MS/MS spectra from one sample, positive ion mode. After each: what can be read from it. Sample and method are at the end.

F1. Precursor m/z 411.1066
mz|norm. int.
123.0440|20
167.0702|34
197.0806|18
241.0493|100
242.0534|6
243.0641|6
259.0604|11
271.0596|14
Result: Tentative composition C22H19O8+. Eluted at 8.7 min.
Peaks: 271.0596 C15H11O5+ (loss of C7H8O3) | 259.0604 C14H11O5+ (loss of C8H8O3) | 243.0641 C14H11O4+ (loss of C8H8O4) | 241.0493 C14H9O4+ (loss of C8H10O4) | 197.0806 C10H13O4+ | 167.0702 C9H11O3+ | 123.0440 C7H7O2+

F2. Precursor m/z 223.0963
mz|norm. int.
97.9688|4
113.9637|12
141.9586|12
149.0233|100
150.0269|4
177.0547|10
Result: Tentatively Diethyl phthalate, CCOC(=O)c1ccccc1C(=O)OCC (C12H14O4, [M+H]+). Eluted at 8.7 min.
Peaks: 177.0547 C10H9O3+ (loss of C2H6O) | 149.0233 C8H5O3+ (loss of C4H10O)
Ranked candidates for C12H14O4 [M+H]+: Diethyl phthalate, CCOC(=O)c1ccccc1C(=O)OCC (0.63) | none of these (0.37)

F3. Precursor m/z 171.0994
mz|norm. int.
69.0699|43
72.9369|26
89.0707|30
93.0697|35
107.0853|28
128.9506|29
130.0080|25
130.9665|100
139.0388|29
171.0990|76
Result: The ion is C7H16NaO3+. Another ion of the same compound would help confirm this. Some main peaks are unassigned, so the spectrum may be mixed. Eluted at 8.7 min.

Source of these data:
Listed for the study as a whole: Aspergillaceae sp., Meruliaceae sp.
MS platform: Q Exactive Plus
Study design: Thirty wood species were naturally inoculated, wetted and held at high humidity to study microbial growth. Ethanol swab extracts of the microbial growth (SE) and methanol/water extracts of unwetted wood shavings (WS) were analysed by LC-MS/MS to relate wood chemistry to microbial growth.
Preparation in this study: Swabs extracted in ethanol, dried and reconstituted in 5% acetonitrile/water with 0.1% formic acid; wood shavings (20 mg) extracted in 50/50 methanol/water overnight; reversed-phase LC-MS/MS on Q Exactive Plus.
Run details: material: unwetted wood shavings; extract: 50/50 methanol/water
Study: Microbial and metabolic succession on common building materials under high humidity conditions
Tags: metabolomics, built environment, wood
MassIVE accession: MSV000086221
